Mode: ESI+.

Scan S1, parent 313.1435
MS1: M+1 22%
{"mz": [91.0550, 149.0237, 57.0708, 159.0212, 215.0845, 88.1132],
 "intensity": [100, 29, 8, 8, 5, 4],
 "ann": ["C7H7+", "C8H5O3+ loss of C11H16O", "C4H9+", "", "", ""]}
ID: Likely Benzyl butyl phthalate, CCCCOC(=O)c1ccccc1C(=O)OCc1ccccc1 or a close isomer (C19H20O4, [M+H]+). Confidence 0.81. RT 7.1 min. Energy setting: 40.
Chance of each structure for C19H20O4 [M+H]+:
  Benzyl butyl phthalate, CCCCOC(=O)c1ccccc1C(=O)OCc1ccccc1: 0.81
  none of these: 0.19

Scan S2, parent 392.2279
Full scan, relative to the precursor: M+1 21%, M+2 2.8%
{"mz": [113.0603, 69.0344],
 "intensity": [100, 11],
 "ann": ["C6H9O2+", "C4H5O+"]}
ID: Tentatively C=C(C)C(=O)OCCOCCOCCOCCOCCOC(=O)C(=C)C or a related isomer (C18H30O8, [M+NH4]+). Confidence 0.52. RT 7.1 min. Energy setting: 40.
Chance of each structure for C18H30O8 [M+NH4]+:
  C=C(C)C(=O)OCCOCCOCCOCCOCCOC(=O)C(=C)C: 0.37
  none of these: 0.63

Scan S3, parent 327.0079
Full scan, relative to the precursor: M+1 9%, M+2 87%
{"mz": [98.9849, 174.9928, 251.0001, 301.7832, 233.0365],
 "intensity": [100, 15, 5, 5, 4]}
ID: Ion formula probably C9H19Cl3O4P+. RT 7.0 min. Energy setting: 40.

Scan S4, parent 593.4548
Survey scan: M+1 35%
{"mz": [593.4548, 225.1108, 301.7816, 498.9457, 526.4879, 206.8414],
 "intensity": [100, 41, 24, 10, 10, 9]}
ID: Ion formula probably C37H62NaO4+. This ion alone may not settle the call. RT 6.9 min. Energy setting: 40.

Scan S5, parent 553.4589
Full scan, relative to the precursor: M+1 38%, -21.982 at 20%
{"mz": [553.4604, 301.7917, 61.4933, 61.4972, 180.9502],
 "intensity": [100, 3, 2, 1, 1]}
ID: Composition C35H62NaO3+; not identified further. This ion alone may not settle the call. RT 6.9 min. Energy setting: 40.

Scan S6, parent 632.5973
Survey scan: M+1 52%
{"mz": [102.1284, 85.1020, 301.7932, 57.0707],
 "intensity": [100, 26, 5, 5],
 "ann": ["C6H16N+", "C6H13+", "", "C4H9+"]}
ID: Ion formula probably C41H78NO3+. Confidence 0.60. RT 6.9 min. Energy setting: 40.

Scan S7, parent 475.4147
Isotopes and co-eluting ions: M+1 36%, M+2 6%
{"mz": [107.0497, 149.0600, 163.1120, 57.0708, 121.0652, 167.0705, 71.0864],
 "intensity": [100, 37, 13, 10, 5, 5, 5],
 "ann": ["C7H7O+", "C9H9O2+", "C11H15O+", "C4H9+", "C8H9O+", "C9H11O3+", "C5H11+"]}
ID: Tentatively octadecyl 3-(3-tert-butyl-4-hydroxyphenyl)propanoate, CCCCCCCCCCCCCCCCCCOC(=O)CCc1ccc(O)c(C(C)(C)C)c1 or a related isomer (C31H54O3, [M+H]+). Likely class: Fatty Acyls. Confidence 0.52. RT 6.9 min. Energy setting: 40.
Chance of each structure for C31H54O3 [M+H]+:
  octadecyl 3-(3-tert-butyl-4-hydroxyphenyl)propanoate, CCCCCCCCCCCCCCCCCCOC(=O)CCc1ccc(O)c(C(C)(C)C)c1: 0.48
  tetradecyl 3-(3,5-ditert-butyl-4-hydroxyphenyl)propanoate, CCCCCCCCCCCCCCOC(=O)CCc1cc(C(C)(C)C)c(O)c(C(C)(C)C)c1: 0.04
  none of these: 0.48

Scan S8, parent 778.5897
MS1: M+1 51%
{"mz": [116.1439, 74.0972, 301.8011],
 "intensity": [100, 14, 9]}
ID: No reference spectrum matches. Formula: undetermined. Fragments with one fitting formula: 116.1439 C7H18N+, 74.0972 C4H12N+. RT 7.1 min. Energy setting: 40.

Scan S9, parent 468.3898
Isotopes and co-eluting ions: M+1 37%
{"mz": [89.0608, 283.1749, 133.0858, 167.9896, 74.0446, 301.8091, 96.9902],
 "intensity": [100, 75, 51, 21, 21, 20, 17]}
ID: Ion formula probably C24H54NO7+. A better scan would help confirm this. RT 7.2 min. Energy setting: 40.

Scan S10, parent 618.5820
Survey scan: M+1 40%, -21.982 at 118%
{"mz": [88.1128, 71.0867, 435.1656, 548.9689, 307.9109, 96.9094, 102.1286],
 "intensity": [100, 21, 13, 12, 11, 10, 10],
 "ann": ["C5H14N+", "C5H11+", "", "", "", "", "C6H16N+"]}
ID: Ion formula probably C40H76NO3+. Confidence 0.57. RT 6.9 min. Energy setting: 40.

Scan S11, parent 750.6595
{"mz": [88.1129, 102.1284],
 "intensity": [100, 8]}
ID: Ion formula probably C46H88NO6+. Confidence 0.85. The spectrum may be mixed. RT 6.9 min. Energy setting: 40.

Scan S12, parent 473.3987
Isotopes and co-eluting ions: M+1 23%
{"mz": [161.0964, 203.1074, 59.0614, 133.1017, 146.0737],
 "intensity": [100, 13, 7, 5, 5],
 "ann": ["C11H13O+", "C13H15O2+", "", "C10H13+", ""]}
ID: Ion formula probably C31H53O3+. Confidence 0.78. RT 7.3 min. Energy setting: 40.

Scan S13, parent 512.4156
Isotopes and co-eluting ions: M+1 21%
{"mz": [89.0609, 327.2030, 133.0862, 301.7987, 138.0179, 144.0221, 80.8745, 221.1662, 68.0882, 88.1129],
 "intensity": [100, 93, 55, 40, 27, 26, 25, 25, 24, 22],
 "ann": ["C4H9O2+", "C14H31O8+ loss of C12H27N", "C6H13O3+", "", "", "", "", "", "", ""]}
ID: Ion formula probably C26H58NO8+. Confidence 0.74. RT 7.0 min. Energy setting: 40.

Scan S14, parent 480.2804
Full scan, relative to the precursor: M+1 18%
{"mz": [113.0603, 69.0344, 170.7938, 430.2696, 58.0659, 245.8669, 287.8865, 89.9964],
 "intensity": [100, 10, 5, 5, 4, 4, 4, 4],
 "ann": ["C6H9O2+", "C4H5O+", "", "", "", "", "", ""]}
ID: Ion formula probably C22H42NO10+. Confidence 0.74. RT 6.8 min. Energy setting: 40.
Chance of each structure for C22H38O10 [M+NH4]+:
  C=C(C)C(=O)OCCOCCOCCOCCOCCOCCOCCOC(=O)C(=C)C: 0.14
  CCC1CC(O)C(OC2CC(O)C(OC3CC(O)C(OC(C)=O)C(C)O3)C(C)O2)C(C)O1: 0.07
  C=C(C)C(=O)OCCOC(C)OCCOCCOCCOC(C)OCCOC(=O)C(=C)C: 0.04
  none of these: 0.75

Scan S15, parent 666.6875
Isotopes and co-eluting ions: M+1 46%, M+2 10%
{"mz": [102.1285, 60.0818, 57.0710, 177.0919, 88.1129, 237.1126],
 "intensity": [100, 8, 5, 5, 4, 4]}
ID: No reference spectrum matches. Tentative formulas, best first: C42H88N3O2+ (score 0.16, explains 48%). Fragments with one fitting formula: 102.1285 C6H16N+. RT 6.9 min. Energy setting: 40.

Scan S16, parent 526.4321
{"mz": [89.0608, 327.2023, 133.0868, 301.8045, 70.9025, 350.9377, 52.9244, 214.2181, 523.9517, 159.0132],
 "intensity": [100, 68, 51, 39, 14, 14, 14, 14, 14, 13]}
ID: Ion C27H60NO8+, likely [M+NH4]+ of C27H56O8; structure open. RT 6.9 min. Energy setting: 40.

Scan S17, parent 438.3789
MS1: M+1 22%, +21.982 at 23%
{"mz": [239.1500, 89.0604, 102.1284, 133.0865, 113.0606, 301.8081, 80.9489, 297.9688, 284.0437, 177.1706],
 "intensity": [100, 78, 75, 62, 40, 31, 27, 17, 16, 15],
 "ann": ["C10H23O6+ loss of C13H29N", "", "", "", "C6H9O2+", "", "", "", "", ""]}
ID: Ion formula probably C23H52NO6+. Likely class: Organooxygen compounds. Confidence 0.75. RT 7.2 min. Energy setting: 40.

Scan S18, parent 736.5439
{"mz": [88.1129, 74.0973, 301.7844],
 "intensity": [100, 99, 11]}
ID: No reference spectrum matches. Formula: undetermined. Fragments with one fitting formula: 88.1129 C5H14N+, 74.0973 C4H12N+. The spectrum may be mixed. RT 7.0 min. Energy setting: 40.

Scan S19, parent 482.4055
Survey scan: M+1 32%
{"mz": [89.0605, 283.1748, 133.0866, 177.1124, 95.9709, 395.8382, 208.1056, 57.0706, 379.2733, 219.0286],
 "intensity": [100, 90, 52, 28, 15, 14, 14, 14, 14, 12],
 "ann": ["", "", "", "", "", "", "", "C4H9+", "", ""]}
ID: Ion C25H56NO7+, likely [M+NH4]+ of C25H52O7; structure open. Likely class: Organooxygen compounds. A better scan would help confirm this. Confidence 0.91. RT 6.9 min. Energy setting: 40.
Chance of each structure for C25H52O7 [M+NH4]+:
  CCCCCCCCCCCCCOCCOCCOCCOCCOCCOCCO: 0.23
  CCCCCCCCCCCC(C)OCCOCCOCCOCCOCCOCCO (in silico): 0.05
  none of these: 0.72

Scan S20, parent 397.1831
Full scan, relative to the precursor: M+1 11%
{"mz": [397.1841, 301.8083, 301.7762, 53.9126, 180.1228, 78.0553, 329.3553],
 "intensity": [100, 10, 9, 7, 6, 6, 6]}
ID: Composition C18H30NaO8+; not identified further. This ion alone may not settle the call. RT 7.0 min. Energy setting: 40.

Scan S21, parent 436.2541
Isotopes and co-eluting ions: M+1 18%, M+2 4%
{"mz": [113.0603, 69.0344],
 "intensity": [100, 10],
 "ann": ["C6H9O2+", "C4H5O+"]}
ID: Tentatively C=C(C)C(=O)OCCOCCOCCOCCOCCOCCOC(=O)C(=C)C (C20H34O9, [M+NH4]+). Likely class: Carboxylic acids and derivatives. Confidence 0.68. RT 7.1 min. Energy setting: 40.
Chance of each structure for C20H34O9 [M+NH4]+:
  C=C(C)C(=O)OCCOCCOCCOCCOCCOCCOC(=O)C(=C)C: 0.68
  none of these: 0.32

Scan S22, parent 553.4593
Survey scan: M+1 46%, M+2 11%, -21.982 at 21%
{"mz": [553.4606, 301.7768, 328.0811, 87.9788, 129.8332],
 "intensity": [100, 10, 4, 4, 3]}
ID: Composition C35H62NaO3+; not identified further. This ion alone may not settle the call. RT 6.9 min. Energy setting: 40.

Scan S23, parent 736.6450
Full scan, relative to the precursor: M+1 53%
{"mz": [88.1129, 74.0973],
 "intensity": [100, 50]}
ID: Ion formula probably C45H86NO6+. Confidence 0.71. RT 6.9 min. Energy setting: 40.

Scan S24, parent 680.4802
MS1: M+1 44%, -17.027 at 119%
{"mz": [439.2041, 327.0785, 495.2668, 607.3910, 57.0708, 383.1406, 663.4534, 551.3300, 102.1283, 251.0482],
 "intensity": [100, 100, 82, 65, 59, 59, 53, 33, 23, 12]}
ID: Ion formula probably C42H67NO4P+. RT 6.9 min. Energy setting: 40.

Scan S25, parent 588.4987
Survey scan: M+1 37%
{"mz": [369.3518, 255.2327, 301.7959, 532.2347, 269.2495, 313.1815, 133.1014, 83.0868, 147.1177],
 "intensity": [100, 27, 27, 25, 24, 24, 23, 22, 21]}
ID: Ion formula probably C37H66NO4+. A better scan would help confirm this. RT 6.9 min. Energy setting: 40.

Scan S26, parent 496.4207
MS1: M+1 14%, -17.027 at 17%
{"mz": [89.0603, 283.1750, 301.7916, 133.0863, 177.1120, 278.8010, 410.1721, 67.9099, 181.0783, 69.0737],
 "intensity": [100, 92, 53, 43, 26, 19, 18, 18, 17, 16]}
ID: Ion formula probably C26H58NO7+. A better scan would help confirm this. RT 7.3 min. Energy setting: 40.

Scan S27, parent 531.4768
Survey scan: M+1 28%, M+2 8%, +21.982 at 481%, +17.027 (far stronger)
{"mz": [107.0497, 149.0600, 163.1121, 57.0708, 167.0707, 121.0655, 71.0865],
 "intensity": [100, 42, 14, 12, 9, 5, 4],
 "ann": ["C7H7O+", "C9H9O2+", "C11H15O+", "C4H9+", "C9H11O3+", "C8H9O+", "C5H11+"]}
ID: Likely Irganox 1076, CCCCCCCCCCCCCCCCCCOC(=O)CCc1cc(C(C)(C)C)c(O)c(C(C)(C)C)c1 or a close isomer (C35H62O3, [M+H]+). Confidence 0.77. RT 6.9 min. Energy setting: 40.
Chance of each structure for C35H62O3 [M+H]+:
  Irganox 1076, CCCCCCCCCCCCCCCCCCOC(=O)CCc1cc(C(C)(C)C)c(O)c(C(C)(C)C)c1: 0.77
  octadecyl 3-[3,5-di(butan-2-yl)-4-hydroxyphenyl]propanoate, CCCCCCCCCCCCCCCCCCOC(=O)CCc1cc(C(C)CC)c(O)c(C(C)CC)c1: 0.04
  none of these: 0.19

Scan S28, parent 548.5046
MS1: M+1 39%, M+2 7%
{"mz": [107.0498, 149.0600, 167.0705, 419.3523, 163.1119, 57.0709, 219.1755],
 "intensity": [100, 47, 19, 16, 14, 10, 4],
 "ann": ["C7H7O+", "C9H9O2+", "C9H11O3+", "", "C11H15O+", "C4H9+", "C15H23O+"]}
ID: Likely Irganox 1076, CCCCCCCCCCCCCCCCCCOC(=O)CCc1cc(C(C)(C)C)c(O)c(C(C)(C)C)c1 or a close isomer (C35H62O3, [M+NH4]+). Likely class: Fatty Acyls. Confidence 0.82. RT 6.9 min. Energy setting: 40.
Chance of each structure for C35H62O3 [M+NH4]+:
  Irganox 1076, CCCCCCCCCCCCCCCCCCOC(=O)CCc1cc(C(C)(C)C)c(O)c(C(C)(C)C)c1: 0.82
  none of these: 0.18

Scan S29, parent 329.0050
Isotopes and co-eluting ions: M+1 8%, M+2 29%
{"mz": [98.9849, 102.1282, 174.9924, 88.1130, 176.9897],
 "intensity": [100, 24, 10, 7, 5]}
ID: Ion formula probably C9H19Cl3O4P+. Likely class: Organic phosphoric acids and derivatives. The selected precursor is its M+2 isotope peak. Confidence 0.86. RT 6.8 min. Energy setting: 40.

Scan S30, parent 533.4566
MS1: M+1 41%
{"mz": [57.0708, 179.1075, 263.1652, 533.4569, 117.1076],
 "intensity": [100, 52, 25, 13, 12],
 "ann": ["C4H9+", "C11H15O2+", "C16H23O3+", "C34H61O4+ precursor", ""]}
ID: Ion formula probably C34H61O4+. Confidence 0.73. RT 6.8 min. Energy setting: 40.

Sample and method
Mass spectrometer: Thermo Q Exactive HF hybrid Orbitrap
Study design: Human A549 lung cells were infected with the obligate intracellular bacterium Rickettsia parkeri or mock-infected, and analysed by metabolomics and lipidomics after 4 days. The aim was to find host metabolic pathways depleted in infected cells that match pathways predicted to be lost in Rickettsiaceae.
Sample: run type: blank
Dataset: Evolutionary genomics identifies host-directed therapeutics to treat intracellular bacterial infections
Accession: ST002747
